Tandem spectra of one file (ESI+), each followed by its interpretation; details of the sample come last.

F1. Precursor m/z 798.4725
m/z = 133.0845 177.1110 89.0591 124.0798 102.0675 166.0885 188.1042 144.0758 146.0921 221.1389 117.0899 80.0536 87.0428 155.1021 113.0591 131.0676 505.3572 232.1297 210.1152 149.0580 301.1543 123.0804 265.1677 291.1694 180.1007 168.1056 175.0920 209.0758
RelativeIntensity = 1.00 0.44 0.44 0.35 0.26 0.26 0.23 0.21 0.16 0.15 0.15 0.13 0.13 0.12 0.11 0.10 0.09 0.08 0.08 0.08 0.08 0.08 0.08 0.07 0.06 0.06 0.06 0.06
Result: By mass alone: 89.0591 C4H9O2+, 87.0428 C4H7O2+. Possible markers: 89.0591 (polyethylene glycol unit). Observed at 5.5 min.

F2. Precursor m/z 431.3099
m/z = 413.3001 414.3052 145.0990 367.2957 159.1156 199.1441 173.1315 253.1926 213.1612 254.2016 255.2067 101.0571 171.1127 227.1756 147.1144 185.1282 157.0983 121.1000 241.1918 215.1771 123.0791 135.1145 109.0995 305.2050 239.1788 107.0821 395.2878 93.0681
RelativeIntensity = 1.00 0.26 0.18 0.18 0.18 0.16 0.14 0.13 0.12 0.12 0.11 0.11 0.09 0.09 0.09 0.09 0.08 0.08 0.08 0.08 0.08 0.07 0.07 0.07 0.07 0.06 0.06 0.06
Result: Likely CC(CCCC(CO)C(=O)O)C1CCC2C3C(O)CC4CC(O)CCC4(C)C3CC(O)C12C or a close isomer (C27H46O6, [M+H-2H2O]+). Likely class: Steroids and steroid derivatives. Observed at 5.5 min.
Candidates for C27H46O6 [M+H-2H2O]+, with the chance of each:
CC(CCCC(CO)C(=O)O)C1CCC2C3C(O)CC4CC(O)CCC4(C)C3CC(O)C12C, p=0.31
CC(CCC(O)C(C)C(=O)O)C1CCC2C3C(O)CC4CC(O)CCC4(C)C3CC(O)C12C, p=0.07
CC(CC(O)CC(C)C1CCC2C3C(O)CC4CC(O)CCC4(C)C3CC(O)C12C)C(=O)O, p=0.04
other, p=0.58
Peaks:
413.3001: C27H41O3+ (loss of H2O)
367.2957: C26H39O+ (loss of CH2O2 + H2O)
253.1926: C19H25+
241.1918: C18H25+
239.1788: C18H23+
215.1771: C16H23+
213.1612: C16H21+
173.1315: C13H17+
159.1156: C12H15+
145.0990: C11H13+
121.1000: C9H13+
109.0995: C8H13+
93.0681: C7H9+

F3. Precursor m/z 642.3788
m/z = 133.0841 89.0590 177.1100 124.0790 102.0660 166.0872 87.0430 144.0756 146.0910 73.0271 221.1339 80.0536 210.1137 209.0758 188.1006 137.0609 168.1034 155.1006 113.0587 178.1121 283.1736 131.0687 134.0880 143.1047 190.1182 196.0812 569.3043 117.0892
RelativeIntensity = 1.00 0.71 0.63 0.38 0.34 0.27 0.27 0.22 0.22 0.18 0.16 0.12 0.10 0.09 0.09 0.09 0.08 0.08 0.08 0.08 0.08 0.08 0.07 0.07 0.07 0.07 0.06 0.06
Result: By mass alone: 89.0590 C4H9O2+, 87.0430 C4H7O2+, 73.0271 C3H5O2+. Possible markers: 89.0590 (polyethylene glycol unit). Observed at 5.6 min.

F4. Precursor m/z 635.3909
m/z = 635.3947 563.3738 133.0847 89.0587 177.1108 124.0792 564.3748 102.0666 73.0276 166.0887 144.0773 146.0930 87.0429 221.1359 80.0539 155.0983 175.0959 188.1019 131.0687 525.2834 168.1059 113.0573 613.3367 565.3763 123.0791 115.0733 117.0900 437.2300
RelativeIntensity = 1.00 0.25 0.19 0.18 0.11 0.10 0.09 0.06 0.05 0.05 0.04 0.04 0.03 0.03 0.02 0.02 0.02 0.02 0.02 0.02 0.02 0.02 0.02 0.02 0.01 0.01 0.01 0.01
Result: By mass alone: 89.0587 C4H9O2+, 87.0429 C4H7O2+, 73.0276 C3H5O2+. Possible markers: 89.0587 (polyethylene glycol unit). Observed at 5.6 min.

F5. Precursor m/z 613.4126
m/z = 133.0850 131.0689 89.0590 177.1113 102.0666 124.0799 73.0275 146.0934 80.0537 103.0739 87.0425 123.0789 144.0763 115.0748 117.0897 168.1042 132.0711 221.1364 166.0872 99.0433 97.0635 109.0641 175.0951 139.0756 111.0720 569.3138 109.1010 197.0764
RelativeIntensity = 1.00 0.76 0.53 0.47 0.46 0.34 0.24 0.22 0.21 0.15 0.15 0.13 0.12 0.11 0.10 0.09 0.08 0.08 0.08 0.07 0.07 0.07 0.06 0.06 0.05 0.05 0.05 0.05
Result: By mass alone: 89.0590 C4H9O2+, 87.0425 C4H7O2+, 73.0275 C3H5O2+. Possible markers: 89.0590 (polyethylene glycol unit). Observed at 5.7 min.

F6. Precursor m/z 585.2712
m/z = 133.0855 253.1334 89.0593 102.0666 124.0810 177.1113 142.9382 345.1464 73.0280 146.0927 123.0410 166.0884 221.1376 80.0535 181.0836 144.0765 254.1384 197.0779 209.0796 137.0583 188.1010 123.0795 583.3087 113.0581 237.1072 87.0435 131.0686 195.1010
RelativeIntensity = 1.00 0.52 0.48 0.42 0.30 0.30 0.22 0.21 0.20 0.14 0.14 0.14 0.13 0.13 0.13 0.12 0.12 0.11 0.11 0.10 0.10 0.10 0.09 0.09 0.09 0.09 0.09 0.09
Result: By mass alone: 89.0593 C4H9O2+, 87.0435 C4H7O2+, 73.0280 C3H5O2+. Possible markers: 89.0593 (polyethylene glycol unit). Observed at 5.8 min.

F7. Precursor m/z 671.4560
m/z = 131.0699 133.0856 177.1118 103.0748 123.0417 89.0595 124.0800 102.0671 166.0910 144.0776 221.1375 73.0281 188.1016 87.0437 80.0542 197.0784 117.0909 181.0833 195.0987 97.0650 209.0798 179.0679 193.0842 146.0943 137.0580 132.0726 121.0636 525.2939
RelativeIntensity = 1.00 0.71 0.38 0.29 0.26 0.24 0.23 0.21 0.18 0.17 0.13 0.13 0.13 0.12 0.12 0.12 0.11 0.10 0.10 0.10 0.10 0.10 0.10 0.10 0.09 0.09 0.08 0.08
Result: By mass alone: 89.0595 C4H9O2+, 87.0437 C4H7O2+, 73.0281 C3H5O2+. Possible markers: 89.0595 (polyethylene glycol unit). Observed at 5.9 min.

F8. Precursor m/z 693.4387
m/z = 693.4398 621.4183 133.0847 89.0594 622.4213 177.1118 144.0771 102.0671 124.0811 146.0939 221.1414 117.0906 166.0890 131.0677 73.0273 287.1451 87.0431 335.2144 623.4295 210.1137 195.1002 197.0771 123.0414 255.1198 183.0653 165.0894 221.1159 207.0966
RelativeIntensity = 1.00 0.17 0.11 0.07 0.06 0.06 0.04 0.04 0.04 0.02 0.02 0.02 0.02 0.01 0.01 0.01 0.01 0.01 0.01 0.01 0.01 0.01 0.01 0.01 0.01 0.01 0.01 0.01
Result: By mass alone: 89.0594 C4H9O2+, 87.0431 C4H7O2+, 73.0273 C3H5O2+. Possible markers: 89.0594 (polyethylene glycol unit). Observed at 5.9 min.

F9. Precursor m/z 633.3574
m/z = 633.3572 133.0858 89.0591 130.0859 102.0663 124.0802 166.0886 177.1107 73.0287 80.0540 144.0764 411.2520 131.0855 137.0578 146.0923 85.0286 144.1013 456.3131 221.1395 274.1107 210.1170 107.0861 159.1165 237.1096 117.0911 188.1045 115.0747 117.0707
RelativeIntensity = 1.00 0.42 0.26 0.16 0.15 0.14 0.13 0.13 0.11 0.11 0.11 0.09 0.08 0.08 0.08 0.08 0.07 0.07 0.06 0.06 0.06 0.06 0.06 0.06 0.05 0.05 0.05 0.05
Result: By mass alone: 159.1165 C12H15+, 131.0855 C10H11+, 107.0861 C8H11+, 89.0591 C4H9O2+, 85.0286 C4H5O2+, 73.0287 C3H5O2+. Possible markers: 89.0591 (polyethylene glycol unit). Observed at 5.9 min.

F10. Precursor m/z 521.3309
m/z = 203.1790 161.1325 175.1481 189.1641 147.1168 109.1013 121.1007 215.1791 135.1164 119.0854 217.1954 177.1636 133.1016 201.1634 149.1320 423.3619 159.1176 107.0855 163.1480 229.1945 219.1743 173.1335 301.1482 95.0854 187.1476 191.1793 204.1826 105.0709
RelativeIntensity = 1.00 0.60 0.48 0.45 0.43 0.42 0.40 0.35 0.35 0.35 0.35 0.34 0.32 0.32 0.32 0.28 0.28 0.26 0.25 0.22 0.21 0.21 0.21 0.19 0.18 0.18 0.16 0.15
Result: Tentative formulas, best first: C26H49O10+ 0.51; C33H45O5+ 0.29; C30H49O5S+ 0.15. Top candidate: [M+H]+ of C26H48O10. Under C26H49O10+: assigned ions: 301.1482 C11H25O9+, 229.1945 C17H25+, 219.1743 C15H23O+, 217.1954 C16H25+, 215.1791 C16H23+, 203.1790 C15H23+, 201.1634 C15H21+, 191.1793 C14H23+, 189.1641 C14H21+, 187.1476 C14H19+, 177.1636 C13H21+, 175.1481 C13H19+, 173.1335 C13H17+, 163.1480 C12H19+, 161.1325 C12H17+, 159.1176 C12H15+, 149.1320 C11H17+, 147.1168 C11H15+, 135.1164 C10H15+, 133.1016 C10H13+, 121.1007 C9H13+, 119.0854 C9H11+, 109.1013 C8H13+, 107.0855 C8H11+, 105.0709 C8H9+, 95.0854 C7H11+. Observed at 5.9 min.

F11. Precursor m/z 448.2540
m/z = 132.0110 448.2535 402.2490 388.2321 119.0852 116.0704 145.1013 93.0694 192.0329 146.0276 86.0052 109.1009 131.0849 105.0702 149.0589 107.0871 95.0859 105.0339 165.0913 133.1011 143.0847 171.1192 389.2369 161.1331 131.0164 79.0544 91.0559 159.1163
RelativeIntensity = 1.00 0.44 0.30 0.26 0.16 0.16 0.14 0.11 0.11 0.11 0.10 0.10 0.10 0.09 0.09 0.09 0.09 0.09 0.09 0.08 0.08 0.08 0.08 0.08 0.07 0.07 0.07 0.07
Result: Precursor loses CH2O2 to 402.2490, C2H4O2 to 388.2321. By mass alone: 159.1163 C12H15+, 145.1013 C11H13+, 133.1011 C10H13+, 119.0852 C9H11+, 116.0704 C5H10NO2+, 109.1009 C8H13+, 95.0859 C7H11+, 79.0544 C6H7+. Observed at 6.0 min.

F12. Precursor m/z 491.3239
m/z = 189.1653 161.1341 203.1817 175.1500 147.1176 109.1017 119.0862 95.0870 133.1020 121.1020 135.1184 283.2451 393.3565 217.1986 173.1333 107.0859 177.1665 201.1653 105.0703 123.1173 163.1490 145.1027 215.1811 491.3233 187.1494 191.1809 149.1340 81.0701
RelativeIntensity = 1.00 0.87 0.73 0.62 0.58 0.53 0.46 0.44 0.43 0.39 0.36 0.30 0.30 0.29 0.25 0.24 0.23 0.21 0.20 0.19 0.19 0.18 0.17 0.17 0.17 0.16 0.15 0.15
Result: By mass alone: 163.1490 C12H19+, 123.1173 C9H15+, 121.1020 C9H13+, 109.1017 C8H13+, 107.0859 C8H11+, 81.0701 C6H9+. Observed at 6.2 min.

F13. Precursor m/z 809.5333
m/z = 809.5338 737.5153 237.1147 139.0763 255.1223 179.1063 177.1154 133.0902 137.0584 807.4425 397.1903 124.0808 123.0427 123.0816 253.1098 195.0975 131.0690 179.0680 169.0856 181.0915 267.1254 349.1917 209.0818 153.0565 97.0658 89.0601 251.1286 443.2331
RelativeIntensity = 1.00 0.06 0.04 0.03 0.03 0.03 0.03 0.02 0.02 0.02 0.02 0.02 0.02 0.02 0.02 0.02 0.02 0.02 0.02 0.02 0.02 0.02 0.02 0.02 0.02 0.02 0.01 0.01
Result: By mass alone: 97.0658 C6H9O+, 89.0601 C4H9O2+. Possible markers: 89.0601 (polyethylene glycol unit). Observed at 6.3 min.

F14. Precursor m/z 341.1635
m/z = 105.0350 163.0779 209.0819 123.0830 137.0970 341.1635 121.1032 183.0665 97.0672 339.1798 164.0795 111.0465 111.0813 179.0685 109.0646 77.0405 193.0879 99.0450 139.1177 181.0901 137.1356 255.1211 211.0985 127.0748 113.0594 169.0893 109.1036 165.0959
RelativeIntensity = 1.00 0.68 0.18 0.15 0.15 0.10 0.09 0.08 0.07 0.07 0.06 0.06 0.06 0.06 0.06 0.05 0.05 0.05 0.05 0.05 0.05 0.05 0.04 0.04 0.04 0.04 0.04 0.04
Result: By mass alone: 137.0970 C9H13O+, 111.0813 C7H11O+, 99.0450 C5H7O2+. Observed at 6.4 min.

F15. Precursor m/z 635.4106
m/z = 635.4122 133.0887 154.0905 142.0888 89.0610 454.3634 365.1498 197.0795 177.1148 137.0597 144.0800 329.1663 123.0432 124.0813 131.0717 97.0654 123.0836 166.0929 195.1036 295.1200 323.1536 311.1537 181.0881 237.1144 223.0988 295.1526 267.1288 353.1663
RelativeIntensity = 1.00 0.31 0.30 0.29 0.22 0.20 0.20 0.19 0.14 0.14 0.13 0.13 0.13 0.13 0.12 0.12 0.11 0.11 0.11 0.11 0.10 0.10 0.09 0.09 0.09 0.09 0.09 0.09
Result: By mass alone: 89.0610 C4H9O2+. Possible markers: 89.0610 (polyethylene glycol unit). Observed at 6.5 min.

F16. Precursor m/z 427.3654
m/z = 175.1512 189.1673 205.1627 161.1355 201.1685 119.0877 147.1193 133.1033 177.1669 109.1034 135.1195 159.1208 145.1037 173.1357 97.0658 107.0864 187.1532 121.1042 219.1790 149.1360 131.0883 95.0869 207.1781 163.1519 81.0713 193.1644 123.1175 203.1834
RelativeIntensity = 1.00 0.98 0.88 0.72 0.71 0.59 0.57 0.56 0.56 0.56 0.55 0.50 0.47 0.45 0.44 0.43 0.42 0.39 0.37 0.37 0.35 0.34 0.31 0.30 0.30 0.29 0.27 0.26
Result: By mass alone: 123.1175 C9H15+, 107.0864 C8H11+, 97.0658 C6H9O+. Observed at 6.5 min.

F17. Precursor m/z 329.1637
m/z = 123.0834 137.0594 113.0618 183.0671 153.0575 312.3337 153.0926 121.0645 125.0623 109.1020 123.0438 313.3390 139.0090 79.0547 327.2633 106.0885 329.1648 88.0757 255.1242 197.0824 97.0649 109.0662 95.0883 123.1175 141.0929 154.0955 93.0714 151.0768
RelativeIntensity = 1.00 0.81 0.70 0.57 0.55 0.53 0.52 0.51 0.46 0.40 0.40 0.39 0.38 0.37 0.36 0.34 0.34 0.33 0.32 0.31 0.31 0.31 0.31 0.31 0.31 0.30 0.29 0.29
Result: By mass alone: 123.1175 C9H15+, 109.1020 C8H13+, 88.0757 C4H10NO+, 79.0547 C6H7+. Observed at 6.6 min.

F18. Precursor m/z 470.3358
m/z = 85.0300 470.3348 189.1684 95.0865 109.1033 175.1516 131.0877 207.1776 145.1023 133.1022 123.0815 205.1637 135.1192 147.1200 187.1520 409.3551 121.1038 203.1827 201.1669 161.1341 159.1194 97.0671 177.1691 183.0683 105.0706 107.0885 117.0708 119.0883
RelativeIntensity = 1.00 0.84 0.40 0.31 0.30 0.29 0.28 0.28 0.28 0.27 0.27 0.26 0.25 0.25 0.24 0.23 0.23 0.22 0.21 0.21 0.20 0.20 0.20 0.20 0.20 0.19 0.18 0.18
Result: By mass alone: 95.0865 C7H11+. Observed at 6.6 min.

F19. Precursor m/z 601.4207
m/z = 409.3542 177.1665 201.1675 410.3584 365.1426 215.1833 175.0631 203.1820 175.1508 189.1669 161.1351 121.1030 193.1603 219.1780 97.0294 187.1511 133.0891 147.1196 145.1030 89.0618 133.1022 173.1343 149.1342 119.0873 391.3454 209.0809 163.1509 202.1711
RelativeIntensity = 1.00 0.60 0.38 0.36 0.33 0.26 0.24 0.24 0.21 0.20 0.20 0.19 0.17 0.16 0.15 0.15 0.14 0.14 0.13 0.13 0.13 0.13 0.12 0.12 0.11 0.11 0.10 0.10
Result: By mass alone: 97.0294 C5H5O2+. Observed at 6.6 min.

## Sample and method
Sample origin: Homo sapiens
Mass spectrometer: maXis
Preparation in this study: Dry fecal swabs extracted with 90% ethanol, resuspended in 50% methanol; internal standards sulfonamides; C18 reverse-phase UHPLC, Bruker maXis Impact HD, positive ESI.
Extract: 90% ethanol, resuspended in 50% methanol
Material: feces (swab extract)
Method: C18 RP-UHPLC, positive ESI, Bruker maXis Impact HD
Data set: feeding study
Keywords: human, fecal, swab wash test
Repository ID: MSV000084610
